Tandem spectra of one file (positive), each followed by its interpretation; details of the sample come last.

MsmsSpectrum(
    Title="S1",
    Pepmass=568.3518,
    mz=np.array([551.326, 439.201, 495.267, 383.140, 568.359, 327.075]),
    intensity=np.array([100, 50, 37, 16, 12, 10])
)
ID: Likely formula C34H47O4P ([M+NH4]+, ion C34H51NO4P+). Confidence 0.90. Retention 5.7 min.
Peak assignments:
568.359: precursor
551.326: C34H48O4P+
495.267: C30H40O4P+
439.201: C26H32O4P+
383.140: C22H24O4P+
Candidates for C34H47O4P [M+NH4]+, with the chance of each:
bis(2,4-ditert-butylphenyl) phenyl phosphate, CC(C)(C)c1ccc(OP(=O)(Oc2ccccc2)Oc2ccc(C(C)(C)C)cc2C(C)(C)C)c(C(C)(C)C)c1 0.22
CC(C)(C)c1ccc(OP(=O)(Oc2ccc(C(C)(C)C)cc2)Oc2ccc(C(C)(C)C)cc2C(C)(C)C)cc1 (in silico) 0.12
something else 0.66

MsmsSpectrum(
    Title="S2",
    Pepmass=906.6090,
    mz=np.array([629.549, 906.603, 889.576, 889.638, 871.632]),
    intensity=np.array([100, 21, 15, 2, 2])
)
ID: Likely formula C47H85O13P ([M+NH4]+, ion C47H89NO13P+). Confidence 0.78. Retention 6.1 min.
Peak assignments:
906.603: precursor
889.576: C47H86O13P+
629.549: C41H73O4+

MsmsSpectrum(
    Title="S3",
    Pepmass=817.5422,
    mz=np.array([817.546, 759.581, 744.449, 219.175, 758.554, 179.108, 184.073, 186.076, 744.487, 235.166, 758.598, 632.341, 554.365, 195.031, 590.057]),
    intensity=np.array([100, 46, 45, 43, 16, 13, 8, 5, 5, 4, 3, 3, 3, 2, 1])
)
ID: Tentative composition C48H73N4O7+. This scan alone may not settle the call. Retention 5.9 min.

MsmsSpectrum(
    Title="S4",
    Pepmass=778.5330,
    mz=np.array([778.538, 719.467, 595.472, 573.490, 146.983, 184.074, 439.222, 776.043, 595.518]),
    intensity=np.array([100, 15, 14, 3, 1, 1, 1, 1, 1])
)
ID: Tentative composition C42H78NNaO8P+. Confidence 0.51. Retention 5.9 min.
Peak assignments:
778.538: precursor
719.467: C39H69NaO8P+
573.490: C37H65O4+
146.983: C2H5NaO4P+

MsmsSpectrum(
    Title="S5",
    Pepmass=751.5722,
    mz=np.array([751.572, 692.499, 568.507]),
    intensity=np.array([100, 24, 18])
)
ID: Lipid SM 36:2;O2 (C41H81N2O6P, [M+Na]+); chains and positions are not fixed. Confidence 0.90. Retention 6.2 min.
Peak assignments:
751.572: precursor
692.499: C38H72NNaO6P+

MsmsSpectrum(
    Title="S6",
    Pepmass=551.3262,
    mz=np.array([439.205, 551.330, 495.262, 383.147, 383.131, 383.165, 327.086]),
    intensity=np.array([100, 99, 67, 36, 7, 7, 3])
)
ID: Composition C34H48O4P+; not identified further. This scan alone may not settle the call. Retention 5.7 min.

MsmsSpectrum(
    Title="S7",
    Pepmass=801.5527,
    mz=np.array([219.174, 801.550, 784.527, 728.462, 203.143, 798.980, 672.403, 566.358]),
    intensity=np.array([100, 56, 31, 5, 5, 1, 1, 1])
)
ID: Tentatively Irganox 3114, CC(C)(C)c1cc(Cn2c(=O)n(Cc3cc(C(C)(C)C)c(O)c(C(C)(C)C)c3)c(=O)n(Cc3cc(C(C)(C)C)c(O)c(C(C)(C)C)c3)c2=O)cc(C(C)(C)C)c1O (C48H69N3O6, [M+NH4]+). Likely class: Benzene and substituted derivatives. Confidence 0.66. Retention 5.7 min.
Peak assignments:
801.550: precursor
784.527: C48H70N3O6+
728.462: C44H62N3O6+
219.174: C15H23O+
203.143: C14H19O+
Candidates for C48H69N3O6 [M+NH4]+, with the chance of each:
Irganox 3114, CC(C)(C)c1cc(Cn2c(=O)n(Cc3cc(C(C)(C)C)c(O)c(C(C)(C)C)c3)c(=O)n(Cc3cc(C(C)(C)C)c(O)c(C(C)(C)C)c3)c2=O)cc(C(C)(C)C)c1O 0.66
something else 0.34

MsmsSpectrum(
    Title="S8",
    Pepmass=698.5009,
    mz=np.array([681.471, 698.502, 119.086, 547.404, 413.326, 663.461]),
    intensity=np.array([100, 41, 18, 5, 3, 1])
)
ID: Tentative composition C42H68NO7+. Confidence 0.58. Retention 6.2 min.
Peak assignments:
698.502: precursor
681.471: C42H65O7+
119.086: C9H11+
Candidates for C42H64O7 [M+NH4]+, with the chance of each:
CCCCCCCCCCCCCCCCCC(=O)OCC(O)C1OC(c2ccc(C)c(C)c2)OC2COC(c3ccc(C)c(C)c3)OC21 0.14
something else 0.86

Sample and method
Organism: Homo sapiens
Sample metadata: material: serum; method: positive mode; time: 3 months; treatment: aromatase inhibitor therapy; clinical group: stopped therapy within 6 months due to arthralgia
Project: Metabolomics Workbench ST000695 - GNPS - Pilot metabolomics study of aromatase inhibitor associated arthralgias
Accession: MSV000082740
